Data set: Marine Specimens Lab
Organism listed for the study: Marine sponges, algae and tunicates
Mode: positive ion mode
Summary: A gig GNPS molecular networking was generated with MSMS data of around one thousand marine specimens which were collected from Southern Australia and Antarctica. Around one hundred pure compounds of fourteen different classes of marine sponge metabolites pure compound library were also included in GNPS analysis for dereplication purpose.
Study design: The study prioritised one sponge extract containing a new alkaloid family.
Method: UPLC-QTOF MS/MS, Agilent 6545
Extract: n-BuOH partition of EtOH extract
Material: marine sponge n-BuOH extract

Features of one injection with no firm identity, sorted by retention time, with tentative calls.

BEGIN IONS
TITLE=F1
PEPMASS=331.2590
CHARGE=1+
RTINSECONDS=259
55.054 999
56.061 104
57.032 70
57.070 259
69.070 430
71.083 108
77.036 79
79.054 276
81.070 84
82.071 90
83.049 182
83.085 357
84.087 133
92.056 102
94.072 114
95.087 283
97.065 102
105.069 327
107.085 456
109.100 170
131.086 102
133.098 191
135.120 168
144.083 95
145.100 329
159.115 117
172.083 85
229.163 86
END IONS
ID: Low-mass fragments fit 131.086 C10H11+, 95.087 C7H11+, 83.085 C6H11+, 81.070 C6H9+, 79.054 C6H7+, 69.070 C5H9+, 57.070 C4H9+, 57.032 C3H5O+, 55.054 C4H7+. Candidate ion formulas, none certain: C17H35N2O4+ (score 0.28, explains 82%); C22H35O2+ (score 0.10, explains 77%). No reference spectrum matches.

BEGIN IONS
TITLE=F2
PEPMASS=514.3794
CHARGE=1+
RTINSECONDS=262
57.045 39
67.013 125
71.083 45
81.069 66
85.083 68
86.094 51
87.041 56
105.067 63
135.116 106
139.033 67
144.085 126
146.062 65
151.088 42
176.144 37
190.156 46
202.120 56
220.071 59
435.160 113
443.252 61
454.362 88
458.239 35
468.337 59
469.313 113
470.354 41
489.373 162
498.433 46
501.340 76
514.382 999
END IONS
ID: Precursor loses C2H6O to 468.337, C2H4O2 to 454.362. Low-mass fragments fit 57.045 C2H5N2+. Formula: undetermined. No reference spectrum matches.

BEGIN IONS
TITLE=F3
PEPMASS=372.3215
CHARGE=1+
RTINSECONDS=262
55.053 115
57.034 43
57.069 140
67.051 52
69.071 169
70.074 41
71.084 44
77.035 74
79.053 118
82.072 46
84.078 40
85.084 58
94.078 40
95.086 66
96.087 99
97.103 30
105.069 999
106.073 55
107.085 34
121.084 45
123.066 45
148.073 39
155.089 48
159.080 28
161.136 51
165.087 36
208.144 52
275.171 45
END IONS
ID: Low-mass fragments fit 95.086 C7H11+, 57.069 C4H9+, 55.053 C4H7+. Candidate ion formulas, none certain: C25H42NO+ (score 0.20, explains 40%). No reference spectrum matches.

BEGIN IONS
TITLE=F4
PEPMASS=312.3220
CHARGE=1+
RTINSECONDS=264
55.055 200 C4H7+
56.052 135
57.071 999 C4H9+
58.073 57
69.044 63
69.070 167 C5H9+
71.050 74 C4H7O+
71.088 88
72.081 59 C4H10N+
74.064 38
75.035 31
83.050 56 C5H7O+
83.087 75 C6H11+
86.060 80 C4H8NO+
88.076 638 C4H10NO+
94.071 70
102.091 127 C5H12NO+
107.086 31
116.105 82
121.101 136 C9H13+
128.065 36
140.067 45
212.134 39
227.976 26
256.270 60
257.272 81
258.284 74
270.097 34
END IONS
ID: [M+H]+ of C20H41NO; a weak lead is N-(4-methylpentyl)tetradecanamide, CCCCCCCCCCCCCC(=O)NCCCC(C)C or something close to it. Class: Fatty Acyls. This scan alone may not settle the call.

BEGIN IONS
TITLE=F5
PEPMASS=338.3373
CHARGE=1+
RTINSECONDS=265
55.018 363 C3H3O+
55.053 734 C4H7+
56.054 92
57.070 990 C4H9+
58.071 66
67.055 374 C5H7+
68.054 164
69.069 837 C5H9+
70.074 80
71.086 999 C5H11+
72.045 86 C3H6NO+
72.077 158
72.089 75
79.054 153 C6H7+
83.084 433
84.081 314 C5H10N+
85.103 191
86.060 396 C4H8NO+
86.098 70
88.112 239 C5H14N+
93.070 172 C7H9+
95.086 110 C7H11+
97.100 129 C7H13+
109.099 204
111.119 107
156.139 63 C9H18NO+
164.149 95
237.076 105
END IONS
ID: Likely formula C22H43NO ([M+H]+, ion C22H44NO+).

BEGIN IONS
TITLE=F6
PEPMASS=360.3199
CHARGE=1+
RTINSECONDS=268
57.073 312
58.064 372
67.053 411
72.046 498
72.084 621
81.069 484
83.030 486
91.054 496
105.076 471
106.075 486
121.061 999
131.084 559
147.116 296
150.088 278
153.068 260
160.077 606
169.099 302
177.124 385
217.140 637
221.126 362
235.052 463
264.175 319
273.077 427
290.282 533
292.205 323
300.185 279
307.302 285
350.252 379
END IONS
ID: Composition C22H43NNaO+; not identified further. This ion alone may not settle the call.

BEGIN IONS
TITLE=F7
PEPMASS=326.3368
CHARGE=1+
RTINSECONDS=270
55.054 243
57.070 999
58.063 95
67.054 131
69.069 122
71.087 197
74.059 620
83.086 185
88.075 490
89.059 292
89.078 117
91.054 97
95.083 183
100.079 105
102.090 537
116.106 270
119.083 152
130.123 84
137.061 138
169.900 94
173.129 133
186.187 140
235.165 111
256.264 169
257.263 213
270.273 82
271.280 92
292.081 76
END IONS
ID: Low-mass fragments fit 91.054 C7H7+, 89.059 C4H9O2+, 88.075 C4H10NO+, 83.086 C6H11+, 74.059 C3H8NO+, 71.087 C5H11+, 69.069 C5H9+, 67.054 C5H7+, 57.070 C4H9+, 55.054 C4H7+. Formula: undetermined. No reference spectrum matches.

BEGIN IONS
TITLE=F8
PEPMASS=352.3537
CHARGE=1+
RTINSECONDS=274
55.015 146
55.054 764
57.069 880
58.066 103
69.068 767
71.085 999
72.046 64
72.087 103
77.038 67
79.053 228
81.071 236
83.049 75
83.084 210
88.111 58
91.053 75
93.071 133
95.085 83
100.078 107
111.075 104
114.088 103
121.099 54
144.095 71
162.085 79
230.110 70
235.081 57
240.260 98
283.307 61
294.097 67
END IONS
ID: Low-mass fragments fit 93.071 C7H9+, 88.111 C5H14N+, 83.084 C6H11+, 81.071 C6H9+, 72.046 C3H6NO+, 71.085 C5H11+, 58.066 C3H8N+, 57.069 C4H9+, 55.054 C4H7+. Formula: undetermined. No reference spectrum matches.

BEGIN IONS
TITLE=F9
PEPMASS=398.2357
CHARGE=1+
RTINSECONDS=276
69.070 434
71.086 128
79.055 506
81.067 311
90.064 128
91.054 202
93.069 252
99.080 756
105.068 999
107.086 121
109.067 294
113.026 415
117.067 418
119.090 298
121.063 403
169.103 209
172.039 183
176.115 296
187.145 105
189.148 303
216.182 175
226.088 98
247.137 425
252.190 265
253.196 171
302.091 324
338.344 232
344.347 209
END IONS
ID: Low-mass fragments fit 107.086 C8H11+, 91.054 C7H7+, 79.055 C6H7+, 71.086 C5H11+, 69.070 C5H9+. Formula: undetermined. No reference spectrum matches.

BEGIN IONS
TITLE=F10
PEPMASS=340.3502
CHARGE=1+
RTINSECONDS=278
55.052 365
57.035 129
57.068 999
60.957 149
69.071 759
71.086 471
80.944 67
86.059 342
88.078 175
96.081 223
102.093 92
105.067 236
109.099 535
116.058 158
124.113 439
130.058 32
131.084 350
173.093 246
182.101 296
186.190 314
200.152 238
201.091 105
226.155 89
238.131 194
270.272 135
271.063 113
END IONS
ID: Low-mass fragments fit 124.113 C8H14N+, 96.081 C6H10N+, 86.059 C4H8NO+, 71.086 C5H11+, 69.071 C5H9+, 57.068 C4H9+, 57.035 C3H5O+. Formula: undetermined. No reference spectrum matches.

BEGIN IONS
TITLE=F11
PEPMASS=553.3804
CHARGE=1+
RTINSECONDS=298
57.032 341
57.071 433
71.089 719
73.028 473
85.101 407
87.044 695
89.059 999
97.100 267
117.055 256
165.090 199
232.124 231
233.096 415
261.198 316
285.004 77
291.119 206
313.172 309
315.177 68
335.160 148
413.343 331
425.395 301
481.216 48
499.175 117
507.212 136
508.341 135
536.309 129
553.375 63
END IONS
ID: Low-mass fragments fit 97.100 C7H13+, 89.059 C4H9O2+, 87.044 C4H7O2+, 85.101 C6H13+, 73.028 C3H5O2+, 57.071 C4H9+, 57.032 C3H5O+. Formula: undetermined. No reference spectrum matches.

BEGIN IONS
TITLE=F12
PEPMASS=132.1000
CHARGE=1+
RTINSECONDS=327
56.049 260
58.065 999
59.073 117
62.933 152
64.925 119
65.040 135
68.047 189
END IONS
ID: Low-mass fragments fit 58.065 C3H8N+, 56.049 C3H6N+. Formula: undetermined. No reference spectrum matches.

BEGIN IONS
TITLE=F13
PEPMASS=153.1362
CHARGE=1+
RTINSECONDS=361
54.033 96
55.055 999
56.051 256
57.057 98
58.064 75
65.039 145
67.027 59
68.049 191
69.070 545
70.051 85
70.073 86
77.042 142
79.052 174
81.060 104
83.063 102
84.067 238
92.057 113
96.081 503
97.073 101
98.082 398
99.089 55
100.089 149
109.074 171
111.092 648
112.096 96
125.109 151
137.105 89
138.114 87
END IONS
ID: Precursor loses C4H8 to 97.073. Low-mass fragments fit 58.064 C3H8N+, 54.033 C3H4N+. Formula: undetermined. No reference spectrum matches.

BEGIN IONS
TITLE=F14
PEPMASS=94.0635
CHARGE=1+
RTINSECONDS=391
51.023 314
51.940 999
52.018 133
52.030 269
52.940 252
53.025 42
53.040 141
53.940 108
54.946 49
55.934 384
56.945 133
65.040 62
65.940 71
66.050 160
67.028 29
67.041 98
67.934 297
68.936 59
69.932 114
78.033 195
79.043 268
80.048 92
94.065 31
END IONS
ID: Precursor loses C3H6 to 52.018. Low-mass fragments fit 52.018 C3H2N+. Formula: undetermined. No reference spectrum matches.
